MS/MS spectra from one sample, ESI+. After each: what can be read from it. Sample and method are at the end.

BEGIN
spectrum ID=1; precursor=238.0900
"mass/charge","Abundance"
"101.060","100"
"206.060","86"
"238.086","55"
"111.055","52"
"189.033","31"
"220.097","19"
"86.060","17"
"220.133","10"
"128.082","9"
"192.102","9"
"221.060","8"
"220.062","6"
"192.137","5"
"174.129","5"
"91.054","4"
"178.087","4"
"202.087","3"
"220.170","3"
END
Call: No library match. No formula scored well. By mass alone: 128.082 C5H10N3O+, 111.055 C5H7N2O+, 101.060 C5H9O2+, 86.060 C4H8NO+. Elutes at 164 s.

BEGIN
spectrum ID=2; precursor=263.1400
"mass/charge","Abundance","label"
"263.139","100","precursor"
"245.129","34","C14H17N2O2+"
"129.018","14",""
"217.135","9","C13H17N2O+"
"227.118","8","C14H15N2O+"
"185.081","6",""
"245.094","5",""
"143.034","5",""
"245.009","5",""
"219.150","4","C13H19N2O+"
"87.044","3","C4H7O2+"
"202.109","3",""
"217.098","2","C12H13N2O2+"
"101.023","2","C4H5O3+"
"231.113","2","C13H15N2O2+"
"99.044","2","C5H7O2+"
"176.107","1","C11H14NO+"
"201.139","1","C13H17N2+"
END
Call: Ion formula C14H19N2O3+; adduct and structure open. A better scan would help confirm this. Elutes at 161 s.

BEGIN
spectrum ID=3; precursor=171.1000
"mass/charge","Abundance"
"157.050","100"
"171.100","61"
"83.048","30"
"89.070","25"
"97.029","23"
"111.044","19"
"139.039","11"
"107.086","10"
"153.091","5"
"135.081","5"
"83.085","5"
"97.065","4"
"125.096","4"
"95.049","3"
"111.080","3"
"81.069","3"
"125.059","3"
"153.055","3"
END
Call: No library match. No formula scored well. By mass alone: 153.091 C9H13O2+, 111.044 C6H7O2+, 107.086 C8H11+, 97.029 C5H5O2+. Elutes at 194 s.

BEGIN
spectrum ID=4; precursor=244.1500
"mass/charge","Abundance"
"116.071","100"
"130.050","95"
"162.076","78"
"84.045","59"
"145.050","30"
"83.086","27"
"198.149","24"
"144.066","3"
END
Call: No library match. No formula scored well. By mass alone: 84.045 C4H6NO+, 83.086 C6H11+. Commonly read as 84.045 (glutamate or glutamine fragment), though other structures fit. Elutes at 168 s.

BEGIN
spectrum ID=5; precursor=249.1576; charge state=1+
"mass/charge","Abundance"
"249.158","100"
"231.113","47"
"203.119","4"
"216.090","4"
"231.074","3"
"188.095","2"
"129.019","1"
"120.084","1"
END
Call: Tentative composition C12H22N2NaO2+. This ion alone may not settle the call. Elutes at 168 s.

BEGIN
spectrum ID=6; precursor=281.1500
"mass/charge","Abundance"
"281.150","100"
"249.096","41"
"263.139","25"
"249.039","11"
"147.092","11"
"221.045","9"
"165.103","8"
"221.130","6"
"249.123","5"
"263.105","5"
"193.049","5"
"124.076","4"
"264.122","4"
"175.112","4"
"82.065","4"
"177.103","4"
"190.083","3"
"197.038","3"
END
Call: Tentative composition C14H21N2O4+. Elutes at 183 s.

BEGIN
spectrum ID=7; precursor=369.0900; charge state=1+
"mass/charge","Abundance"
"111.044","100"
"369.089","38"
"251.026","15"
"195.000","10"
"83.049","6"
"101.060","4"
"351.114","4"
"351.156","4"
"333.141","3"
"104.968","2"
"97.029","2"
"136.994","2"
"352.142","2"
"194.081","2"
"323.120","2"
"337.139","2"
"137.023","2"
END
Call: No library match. Candidate ion formulas, none certain: C20H18O5P+ 0.10. By mass alone: 111.044 C6H7O2+, 83.049 C5H7O+. Elutes at 178 s.

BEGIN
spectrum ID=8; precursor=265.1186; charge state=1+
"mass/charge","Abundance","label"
"247.108","100","C13H15N2O3+"
"265.119","65","precursor"
"203.118","44","C12H15N2O+"
"229.098","10","C13H13N2O2+"
"188.094","10",""
"247.024","9",""
"219.115","9",""
"247.142","6",""
"221.042","6",""
"175.124","6","C11H15N2+"
"221.129","5","C12H17N2O2+"
"146.084","4",""
"191.069","4",""
"248.090","3",""
"191.104","3",""
"233.009","3",""
"201.103","3",""
"189.104","2",""
END
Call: C13H17N2O4+; most likely C13H16N2O4 as [M+H]+. No structure assigned. Elutes at 162 s.

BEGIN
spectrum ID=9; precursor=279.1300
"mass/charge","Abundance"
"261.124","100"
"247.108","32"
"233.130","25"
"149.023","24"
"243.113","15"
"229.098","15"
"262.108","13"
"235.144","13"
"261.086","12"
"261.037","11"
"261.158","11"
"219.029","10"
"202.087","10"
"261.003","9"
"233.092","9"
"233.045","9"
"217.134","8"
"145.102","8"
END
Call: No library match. No formula scored well. Elutes at 178 s.

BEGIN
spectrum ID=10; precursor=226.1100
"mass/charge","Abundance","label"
"226.108","100","precursor"
"166.087","32","C9H12NO2+"
"208.097","22","C11H14NO3+"
"180.074","19",""
"137.060","17","C8H9O2+"
"137.084","15","C8H11NO+•"
"153.139","11",""
"127.087","10",""
"208.052","7",""
"194.044","4",""
"152.080","4",""
"140.107","4","C8H14NO+"
"117.103","4",""
"138.091","3","C8H12NO+"
"98.097","3","C6H12N+"
"208.130","3",""
"180.102","3","C10H14NO2+"
"182.080","3",""
END
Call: C11H16NO4+; most likely C11H15NO4 as [M+H]+. No structure assigned. Elutes at 182 s.

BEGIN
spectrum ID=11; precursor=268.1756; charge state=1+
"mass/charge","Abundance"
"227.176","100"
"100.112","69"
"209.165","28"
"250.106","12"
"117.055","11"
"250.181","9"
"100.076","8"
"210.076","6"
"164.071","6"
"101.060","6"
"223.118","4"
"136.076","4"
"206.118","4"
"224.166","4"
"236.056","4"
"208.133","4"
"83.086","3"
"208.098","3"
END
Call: Tentative composition C11H26NO6+. A better scan would help confirm this. Elutes at 172 s.

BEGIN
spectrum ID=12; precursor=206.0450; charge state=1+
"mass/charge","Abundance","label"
"178.050","100","C9H8NO3+"
"206.045","79","precursor"
"188.107","37",""
"160.112","4",""
"121.101","4",""
"146.060","3",""
"86.060","3",""
"188.143","2",""
"116.053","2",""
END
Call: [M+H]+ of C10H7NO4; a weak lead is xanthurenic acid, O=C(O)c1cc(O)c2cccc(O)c2n1 or something close to it. A better scan would help confirm this. Elutes at 164 s.
Chance of each structure for C10H7NO4 [M+H]+: xanthurenic acid, O=C(O)c1cc(O)c2cccc(O)c2n1 (0.22); other (0.78)

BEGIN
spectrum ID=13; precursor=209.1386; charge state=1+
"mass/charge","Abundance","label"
"103.075","100","C5H11O2+"
"89.060","63","C4H9O2+"
"133.086","19","C6H13O3+"
"181.048","6",""
"147.102","6","C7H15O3+"
"149.097","4",""
"135.081","4",""
"163.039","4",""
"121.065","4",""
"163.075","3",""
"168.066","3",""
"149.060","3",""
"121.101","3",""
"191.070","2",""
"163.123","2",""
"121.086","2",""
"107.086","2",""
"139.039","2",""
END
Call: Likely COCCOCCOCCOCCO (C9H20O5, [M+H]+). Class: Organooxygen compounds. Elutes at 162 s.
Chance of each structure for C9H20O5 [M+H]+: COCCOCCOCCOCCO (0.80); other (0.20)

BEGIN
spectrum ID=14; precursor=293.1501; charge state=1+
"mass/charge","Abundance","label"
"293.150","100","precursor"
"275.139","35","C15H19N2O3+"
"247.145","8","C14H19N2O2+"
"275.104","7",""
"247.109","7","C13H15N2O3+"
"257.102","5",""
"249.039","5",""
"217.014","5",""
"275.019","5",""
"233.095","4",""
"136.076","4","C8H10NO+"
"123.044","4","C7H7O2+"
"173.093","3","C7H13N2O3+"
"141.055","3","C7H9O3+"
"113.071","3","C5H9N2O+"
"153.055","3","C8H9O3+"
"247.024","3",""
"225.076","2",""
END
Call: C15H21N2O4+; most likely C15H20N2O4 as [M+H]+. No structure assigned. Elutes at 163 s.

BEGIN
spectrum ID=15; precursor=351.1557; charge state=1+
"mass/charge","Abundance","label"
"351.156","100","precursor"
"319.129","66","C16H19N2O5+"
"301.118","18","C16H17N2O4+"
"333.144","15","C17H21N2O5+"
"291.133","5",""
"137.024","4","C7H5O3+"
"260.115","4",""
"242.105","4",""
"305.148","4",""
"315.132","4",""
"333.105","4",""
"273.123","4","C15H17N2O3+"
"194.081","4","C10H12NO3+"
"111.044","3","C6H7O2+"
"289.155","3","C16H21N2O3+"
"334.130","3",""
"287.134","2",""
"227.118","2",""
END
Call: C17H23N2O6+; most likely C17H22N2O6 as [M+H]+. No structure assigned. Elutes at 179 s.

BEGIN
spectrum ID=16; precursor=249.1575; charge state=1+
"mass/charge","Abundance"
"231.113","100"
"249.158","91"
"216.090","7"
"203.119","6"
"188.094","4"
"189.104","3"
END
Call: Ion formula C12H22N2NaO2+; adduct and structure open. This ion alone may not settle the call. Elutes at 175 s.

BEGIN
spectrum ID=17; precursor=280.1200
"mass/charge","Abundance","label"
"248.092","100","C13H14NO4+"
"280.118","65","precursor"
"164.093","29",""
"216.102","12","C13H14NO2+"
"262.104","12",""
"180.102","10","C10H14NO2+"
"128.071","9","C6H10NO2+"
"244.096","9","C14H14NO3+"
"189.078","7",""
"129.018","7","C5H5O4+"
"202.087","7","C12H12NO2+"
"185.082","6","C9H13O4+"
"115.076","5","C6H11O2+"
"220.096","4","C12H14NO3+"
"174.091","4",""
"188.071","4",""
"101.060","3",""
"143.034","3",""
END
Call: C14H18NO5+; most likely C14H17NO5 as [M+H]+. No structure assigned. Elutes at 177 s.

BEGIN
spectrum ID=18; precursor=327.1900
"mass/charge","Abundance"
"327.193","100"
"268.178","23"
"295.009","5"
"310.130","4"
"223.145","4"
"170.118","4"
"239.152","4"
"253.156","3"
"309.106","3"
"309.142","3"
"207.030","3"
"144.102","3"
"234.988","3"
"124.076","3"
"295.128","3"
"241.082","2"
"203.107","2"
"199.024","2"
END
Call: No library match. No formula scored well. By mass alone: 170.118 C9H16NO2+, 144.102 C7H14NO2+, 124.076 C7H10NO+. Elutes at 185 s.

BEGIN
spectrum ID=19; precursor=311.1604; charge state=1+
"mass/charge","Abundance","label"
"311.161","100","precursor"
"86.097","59","C5H12N+"
"293.150","18","C15H21N2O4+"
"293.113","18",""
"275.139","13","C15H19N2O3+"
"198.076","10","C9H12NO4+"
"294.098","9",""
"138.055","8","C7H8NO2+"
"179.119","7","C10H15N2O+"
"139.039","7","C7H7O3+"
"265.120","6",""
"267.134","6","C13H19N2O4+"
"249.124","6","C13H17N2O3+"
"249.160","6","C14H21N2O2+"
"279.100","5",""
"124.076","5","C7H10NO+"
"293.031","5",""
"152.070","5","C8H10NO2+"
END
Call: C15H23N2O5+; most likely C15H22N2O5 as [M+H]+. No structure assigned. Class: Carboxylic acids and derivatives. Elutes at 155 s.

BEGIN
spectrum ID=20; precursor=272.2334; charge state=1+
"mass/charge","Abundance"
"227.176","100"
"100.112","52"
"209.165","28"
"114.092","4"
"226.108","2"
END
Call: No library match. Candidate ion formulas, none certain: C14H30N3O2+ 0.85. If right, neutral C14H29N3O2, [M+H]+. If C14H30N3O2+: main product ions: 227.176 C12H23N2O2+, 209.165 C12H21N2O+, 114.092 C6H12NO+, 100.112 C6H14N+. Mass differences fit C2H7N to 227.176. Elutes at 170 s.

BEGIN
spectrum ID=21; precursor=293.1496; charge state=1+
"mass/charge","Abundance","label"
"293.151","100","precursor"
"140.062","21","C11H8+•"
"275.139","21","C15H19N2O3+"
"141.065","15","C6H9N2O2+"
"139.059","11",""
"247.146","10",""
"275.103","9",""
"138.055","8","C7H8NO2+"
"157.086","7","C8H13O3+"
"233.094","5",""
"171.076","5","C7H11N2O3+"
"247.110","4",""
"147.075","4",""
"261.124","4","C14H17N2O3+"
"170.073","4","C12H10O+•"
"189.087","4","C7H13N2O4+"
"261.089","3",""
"146.072","3","C10H10O+•"
END
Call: C15H21N2O4+; most likely C15H20N2O4 as [M+H]+. No structure assigned. A better scan would help confirm this. Elutes at 157 s.

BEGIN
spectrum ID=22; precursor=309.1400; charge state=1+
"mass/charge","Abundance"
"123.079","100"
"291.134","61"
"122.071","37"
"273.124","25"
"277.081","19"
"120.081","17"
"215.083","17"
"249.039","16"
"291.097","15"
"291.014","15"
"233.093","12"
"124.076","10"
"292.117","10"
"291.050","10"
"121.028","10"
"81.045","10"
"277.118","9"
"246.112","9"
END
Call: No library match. No formula scored well. By mass alone: 124.076 C7H10NO+, 122.071 C6H8N3+, 120.081 C8H10N+, 81.045 C4H5N2+. Commonly read as 120.081 (phenylalanine immonium), though other structures fit. Elutes at 173 s.

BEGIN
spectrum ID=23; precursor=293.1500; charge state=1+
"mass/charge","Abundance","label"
"293.150","100","precursor"
"275.139","20","C15H19N2O3+"
"261.124","11","C14H17N2O3+"
"217.014","8",""
"261.003","8",""
"147.092","7","C9H11N2+"
"162.092","7","C10H12NO+"
"275.103","4",""
"243.113","3","C14H15N2O2+"
"249.040","3",""
"247.143","3",""
"120.081","3","C8H10N+"
"275.021","3",""
"275.056","3",""
"233.045","3",""
"248.128","2","C14H18NO3+"
"187.111","2","C13H15O+"
"257.128","2",""
END
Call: C15H21N2O4+; most likely C15H20N2O4 as [M+H]+. No structure assigned. Elutes at 185 s.

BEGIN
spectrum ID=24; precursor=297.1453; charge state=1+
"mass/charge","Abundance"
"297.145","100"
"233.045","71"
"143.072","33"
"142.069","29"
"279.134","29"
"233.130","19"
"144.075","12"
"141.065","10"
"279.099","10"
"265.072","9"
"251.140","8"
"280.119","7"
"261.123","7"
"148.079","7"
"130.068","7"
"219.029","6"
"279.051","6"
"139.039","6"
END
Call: Tentative composition C14H21N2O5+. A better scan would help confirm this. Elutes at 154 s.

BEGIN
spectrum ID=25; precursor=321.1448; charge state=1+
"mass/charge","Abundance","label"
"321.145","100","precursor"
"289.118","55","C15H17N2O4+"
"303.133","24",""
"243.113","14","C14H15N2O2+"
"303.192","13",""
"245.129","11","C14H17N2O2+"
"271.108","9","C15H15N2O3+"
"115.039","9","C5H7O3+"
"261.123","9","C14H17N2O3+"
"243.139","8",""
"169.135","7","C9H17N2O+"
"225.128","7",""
"271.134","7",""
"303.051","6",""
"275.138","6",""
"303.095","6",""
"227.119","6",""
"197.133","5","C15H17+"
END
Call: C16H21N2O5+; most likely C16H20N2O5 as [M+H]+. No structure assigned. A better scan would help confirm this. Elutes at 188 s.

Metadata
Source given for the study: environmental samples
Mass spectrometer: Q Exactive
Preparation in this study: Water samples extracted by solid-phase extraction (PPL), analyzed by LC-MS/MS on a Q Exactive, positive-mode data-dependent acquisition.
This injection: setting: coral reef, Moorea; extract: solid-phase extraction (PPL); material: reef seawater dissolved organic matter (PPL extract)
Study: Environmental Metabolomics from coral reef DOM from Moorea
